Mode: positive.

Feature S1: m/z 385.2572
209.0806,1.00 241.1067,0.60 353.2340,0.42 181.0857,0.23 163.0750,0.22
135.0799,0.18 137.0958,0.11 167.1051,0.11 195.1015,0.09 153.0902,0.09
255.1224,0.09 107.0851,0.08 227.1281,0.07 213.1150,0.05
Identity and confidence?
Likely formula C21H36O6 ([M+H]+, ion C21H37O6+). Retention time: 1.8 min.
Peak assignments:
353.2340: C20H33O5+ (CH4O lost)
255.1224: C13H19O5+ (C8H18O lost)
241.1067: C12H17O5+ (C9H20O lost)
227.1281: C12H19O4+ (C9H18O2 lost)
209.0806: C11H13O4+ (C10H24O2 lost)
195.1015: C11H15O3+ (C10H22O3 lost)
181.0857: C10H13O3+
163.0750: C10H11O2+
153.0902: C9H13O2+
137.0958: C9H13O+
135.0799: C9H11O+
107.0851: C8H11+

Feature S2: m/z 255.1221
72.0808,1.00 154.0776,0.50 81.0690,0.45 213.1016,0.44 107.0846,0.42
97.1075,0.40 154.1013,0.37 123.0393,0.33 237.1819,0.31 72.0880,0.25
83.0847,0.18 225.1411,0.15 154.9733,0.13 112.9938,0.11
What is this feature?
Ion formula probably C13H19O5+. This spectrum alone may not be enough to confirm it. Retention time: 1.8 min.

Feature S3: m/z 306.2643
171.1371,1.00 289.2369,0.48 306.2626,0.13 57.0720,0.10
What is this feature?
Likely formula C16H32O4 ([M+NH4]+, ion C16H36NO4+). Much of the strong signal is not assigned to this ion. Retention time: 1.7 min.

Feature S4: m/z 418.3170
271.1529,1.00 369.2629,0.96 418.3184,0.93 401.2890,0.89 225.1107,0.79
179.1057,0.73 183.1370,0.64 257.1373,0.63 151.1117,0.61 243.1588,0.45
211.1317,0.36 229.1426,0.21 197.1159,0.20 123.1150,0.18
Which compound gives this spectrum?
Tentative formulas, best first: C22H44NO6+ (71% of fragment height). The first would be C22H40O6 as [M+NH4]+. Assuming C22H44NO6+: main product ions: 401.2890 C22H41O6+, 369.2629 C21H37O5+, 243.1588 C13H23O4+, 229.1426 C12H21O4+, 225.1107 C12H17O4+, 211.1317 C12H19O3+, 197.1159 C11H17O3+, 183.1370 C11H19O2+, 179.1057 C11H15O2+, 151.1117 C10H15O+. Retention time: 2.2 min.

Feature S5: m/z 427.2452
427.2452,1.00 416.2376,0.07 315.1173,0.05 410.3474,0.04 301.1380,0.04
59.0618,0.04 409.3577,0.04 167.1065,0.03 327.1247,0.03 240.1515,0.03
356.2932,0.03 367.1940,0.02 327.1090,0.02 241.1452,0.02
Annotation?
Ion formula probably C24H36NaO5+. Retention time: 1.8 min.

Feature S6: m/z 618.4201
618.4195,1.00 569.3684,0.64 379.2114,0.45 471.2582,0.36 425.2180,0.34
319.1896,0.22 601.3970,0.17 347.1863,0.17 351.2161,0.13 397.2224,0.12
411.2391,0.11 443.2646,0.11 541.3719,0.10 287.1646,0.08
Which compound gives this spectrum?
Losses from the precursor: NH3 to 601.3970. Retention time: 2.4 min.

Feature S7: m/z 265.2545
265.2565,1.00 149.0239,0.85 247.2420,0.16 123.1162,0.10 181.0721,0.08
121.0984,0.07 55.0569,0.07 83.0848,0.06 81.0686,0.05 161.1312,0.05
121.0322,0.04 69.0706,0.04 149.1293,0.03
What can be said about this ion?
No confident match or formula. Retention time: 2.8 min.

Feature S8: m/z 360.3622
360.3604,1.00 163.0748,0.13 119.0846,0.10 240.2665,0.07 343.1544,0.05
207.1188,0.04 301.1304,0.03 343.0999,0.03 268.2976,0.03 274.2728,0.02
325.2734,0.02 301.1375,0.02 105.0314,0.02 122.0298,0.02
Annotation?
Ion formula probably C25H46N+. This spectrum alone may not be enough to confirm it. Retention time: 1.5 min.

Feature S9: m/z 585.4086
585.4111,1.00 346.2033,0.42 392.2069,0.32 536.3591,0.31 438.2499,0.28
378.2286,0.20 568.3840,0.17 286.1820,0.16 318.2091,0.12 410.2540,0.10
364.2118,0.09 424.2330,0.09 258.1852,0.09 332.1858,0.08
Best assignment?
Losses from the precursor: NH3 to 568.3840. Retention time: 1.8 min.

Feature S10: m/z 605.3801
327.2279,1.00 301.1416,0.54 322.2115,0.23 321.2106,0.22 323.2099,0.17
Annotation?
Tentative formulas, best first: C33H53N2O8+ (83% of fragment height). Retention time: 2.5 min.

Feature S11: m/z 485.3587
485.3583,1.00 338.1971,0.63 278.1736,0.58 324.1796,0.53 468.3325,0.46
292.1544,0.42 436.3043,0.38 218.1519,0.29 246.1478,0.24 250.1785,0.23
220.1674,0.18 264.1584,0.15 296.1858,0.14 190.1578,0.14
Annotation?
Losses from the precursor: NH3 to 468.3325. Tentative formulas, best first: C26H49N2O6+ (71% of fragment height). The first would be C26H45NO6 as [M+NH4]+. Assuming C26H49N2O6+: fragments: 468.3325 C26H46NO6+, 436.3043 C25H42NO5+, 296.1858 C16H26NO4+, 264.1584 C15H22NO3+, 250.1785 C15H24NO2+, 246.1478 C15H20NO2+, 190.1578 C13H20N+. Retention time: 1.8 min.

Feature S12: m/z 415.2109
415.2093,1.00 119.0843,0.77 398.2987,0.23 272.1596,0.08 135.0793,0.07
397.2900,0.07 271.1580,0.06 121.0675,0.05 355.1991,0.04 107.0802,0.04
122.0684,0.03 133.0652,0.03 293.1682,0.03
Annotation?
Ion formula probably C24H31O6+. Retention time: 1.7 min.

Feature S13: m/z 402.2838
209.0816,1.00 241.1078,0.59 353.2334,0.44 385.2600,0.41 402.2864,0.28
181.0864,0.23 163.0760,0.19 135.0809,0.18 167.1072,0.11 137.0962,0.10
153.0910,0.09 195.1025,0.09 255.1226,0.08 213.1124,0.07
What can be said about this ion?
Ion formula probably C21H40NO6+. Another ion of the same compound would help confirm this. Retention time: 1.8 min.
Peak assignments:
402.2864: C21H40NO6+ precursor
385.2600: C21H37O6+ (NH3 lost)
353.2334: C20H33O5+ (CH7NO lost)
213.1124: C11H17O4+ (C10H23NO2 lost)
209.0816: C11H13O4+ (C10H27NO2 lost)
195.1025: C11H15O3+
181.0864: C10H13O3+
167.1072: C10H15O2+
163.0760: C10H11O2+
153.0910: C9H13O2+
137.0962: C9H13O+
135.0809: C9H11O+

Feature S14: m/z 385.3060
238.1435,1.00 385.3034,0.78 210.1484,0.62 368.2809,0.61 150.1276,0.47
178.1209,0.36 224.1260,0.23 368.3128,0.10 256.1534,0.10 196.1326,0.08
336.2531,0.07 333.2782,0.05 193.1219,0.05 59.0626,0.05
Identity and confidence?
Ion formula probably C21H41N2O4+. Retention time: 1.6 min.
Peak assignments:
385.3034: C21H41N2O4+ precursor
368.2809: C21H38NO4+ (NH3 lost)
336.2531: C20H34NO3+ (CH7NO lost)
256.1534: C13H22NO4+ (C8H19N lost)
210.1484: C12H20NO2+ (C9H21NO2 lost)
196.1326: C11H18NO2+ (C10H23NO2 lost)
193.1219: C12H17O2+ (C9H24N2O2 lost)
150.1276: C10H16N+

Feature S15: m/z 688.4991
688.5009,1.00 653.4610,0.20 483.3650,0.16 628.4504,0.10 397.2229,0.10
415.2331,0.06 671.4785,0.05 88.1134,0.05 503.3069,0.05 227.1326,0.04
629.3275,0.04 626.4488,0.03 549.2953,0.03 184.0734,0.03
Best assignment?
Ion formula probably C37H70NO10+. This scan alone may not settle the call. Retention time: 2.5 min.
Peak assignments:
688.5009: C37H70NO10+ precursor
653.4610: C37H65O9+ (H2O + NH3 lost)
628.4504: C35H64O9+•
503.3069: C25H45NO9+•
483.3650: C28H51O6+
415.2331: C21H35O8+
184.0734: C9H12O4+•

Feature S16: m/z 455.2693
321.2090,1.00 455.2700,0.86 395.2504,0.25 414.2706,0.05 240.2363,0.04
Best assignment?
Losses from the precursor: C2H4O2 to 395.2504. Tentative formulas, best first: C30H35N2O2+ (78% of fragment height). Retention time: 2.8 min.

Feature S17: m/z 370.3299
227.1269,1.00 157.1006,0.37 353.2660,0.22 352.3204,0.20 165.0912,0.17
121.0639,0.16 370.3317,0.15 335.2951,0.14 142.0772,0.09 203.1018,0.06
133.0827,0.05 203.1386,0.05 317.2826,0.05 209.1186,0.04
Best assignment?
Ion formula probably C22H44NO3+. This scan alone may not settle the call. Retention time: 1.5 min.

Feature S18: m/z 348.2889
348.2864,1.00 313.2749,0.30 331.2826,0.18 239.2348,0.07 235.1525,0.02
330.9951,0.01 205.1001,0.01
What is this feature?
Ion formula probably C20H39NNaO2+. Another ion of the same compound would help confirm this. Retention time: 2.5 min.

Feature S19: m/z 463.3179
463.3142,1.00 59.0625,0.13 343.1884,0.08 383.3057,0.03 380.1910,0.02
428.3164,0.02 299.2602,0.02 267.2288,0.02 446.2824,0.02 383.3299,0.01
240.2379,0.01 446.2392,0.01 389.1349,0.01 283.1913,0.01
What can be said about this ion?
Ion formula probably C26H43N2O5+. Another ion of the same compound would help confirm this. Retention time: 1.8 min.

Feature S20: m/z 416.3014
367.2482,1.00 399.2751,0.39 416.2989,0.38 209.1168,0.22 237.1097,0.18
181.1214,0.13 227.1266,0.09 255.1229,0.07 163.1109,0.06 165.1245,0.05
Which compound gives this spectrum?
Losses from the precursor: NH3 to 399.2751. Tentative formulas, best first: C22H42NO6+ (68% of fragment height). The first would be C22H38O6 as [M+NH4]+. Assuming C22H42NO6+: fragments: 399.2751 C22H39O6+, 367.2482 C21H35O5+, 227.1266 C12H19O4+, 209.1168 C12H17O3+, 181.1214 C11H17O2+, 163.1109 C11H15O+. Retention time: 1.7 min.

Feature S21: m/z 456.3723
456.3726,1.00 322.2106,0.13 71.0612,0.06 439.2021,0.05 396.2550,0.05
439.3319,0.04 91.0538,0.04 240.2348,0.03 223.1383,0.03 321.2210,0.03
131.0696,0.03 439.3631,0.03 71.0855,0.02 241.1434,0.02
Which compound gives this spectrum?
Small ions: 91.0538 C7H7+, 71.0855 C5H11+, 71.0612 C3H7N2+. Often a marker: 91.0538 (benzyl or tropylium); isomers are possible. Retention time: 3.0 min.

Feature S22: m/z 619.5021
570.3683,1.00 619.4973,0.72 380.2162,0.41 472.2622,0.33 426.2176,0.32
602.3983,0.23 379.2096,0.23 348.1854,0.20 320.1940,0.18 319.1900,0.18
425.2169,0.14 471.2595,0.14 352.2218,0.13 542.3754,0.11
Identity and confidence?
Ion formula probably C35H68N2NaO5+. Another ion of the same compound would help confirm this. Much of the strong signal is not assigned to this ion. Retention time: 2.4 min.

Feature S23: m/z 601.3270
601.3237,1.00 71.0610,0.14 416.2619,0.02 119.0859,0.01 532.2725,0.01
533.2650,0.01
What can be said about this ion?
Small ions: 119.0859 C9H11+, 71.0610 C3H7N2+. Retention time: 2.1 min.

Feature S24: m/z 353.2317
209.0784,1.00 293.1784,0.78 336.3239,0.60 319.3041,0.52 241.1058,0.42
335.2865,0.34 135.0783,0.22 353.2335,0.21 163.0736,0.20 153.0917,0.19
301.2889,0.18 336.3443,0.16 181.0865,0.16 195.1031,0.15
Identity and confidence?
Ion formula probably C20H33O5+. Retention time: 1.8 min.

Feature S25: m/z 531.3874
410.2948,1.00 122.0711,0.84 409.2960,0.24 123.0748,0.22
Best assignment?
Composition C27H56NaO8+; not identified further. Another ion of the same compound would help confirm this. Retention time: 2.0 min.

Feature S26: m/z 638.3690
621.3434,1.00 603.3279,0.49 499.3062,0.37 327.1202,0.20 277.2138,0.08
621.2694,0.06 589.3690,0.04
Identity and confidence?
Losses from the precursor: NH3 to 621.3434. Retention time: 2.3 min.

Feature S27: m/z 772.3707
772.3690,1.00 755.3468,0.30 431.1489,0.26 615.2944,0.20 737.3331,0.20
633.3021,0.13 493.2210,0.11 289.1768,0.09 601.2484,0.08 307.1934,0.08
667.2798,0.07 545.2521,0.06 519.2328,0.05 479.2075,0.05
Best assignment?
Losses from the precursor: NH3 to 755.3468, H2O + NH3 to 737.3331. Retention time: 1.6 min.

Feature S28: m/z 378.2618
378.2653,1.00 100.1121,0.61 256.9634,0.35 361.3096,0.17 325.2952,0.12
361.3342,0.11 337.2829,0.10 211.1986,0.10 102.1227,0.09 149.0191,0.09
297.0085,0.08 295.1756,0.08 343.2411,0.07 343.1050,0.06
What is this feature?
Ion formula probably C22H36NO4+. This scan alone may not settle the call. Retention time: 3.0 min.

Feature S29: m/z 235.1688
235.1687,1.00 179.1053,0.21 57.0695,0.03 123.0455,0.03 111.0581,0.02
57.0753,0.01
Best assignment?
Ion formula probably C15H23O2+. This spectrum alone may not be enough to confirm it. Retention time: 3.1 min.

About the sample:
Sample origin: Homo sapiens
Study design: Huh-7 (HuH-7 Lok) hepatoma cells with stable overexpression or shRNA knockdown of NAFLD-associated genes (GCKR, PPP1R3B, TM6SF2) were lipid-starved and loaded with oleic acid. Untargeted lipidomics compares each modified line with its vector or non-targeting control.
Time: 24 h
Strain: HuH-7 Lok
Genotype: non-targeting shRNA control
Material: cultured hepatoma cells
Treatment: oleic acid 200 uM
Medium: delipidated serum DMEM
Method: positive mode QTOF lipidomics
Project: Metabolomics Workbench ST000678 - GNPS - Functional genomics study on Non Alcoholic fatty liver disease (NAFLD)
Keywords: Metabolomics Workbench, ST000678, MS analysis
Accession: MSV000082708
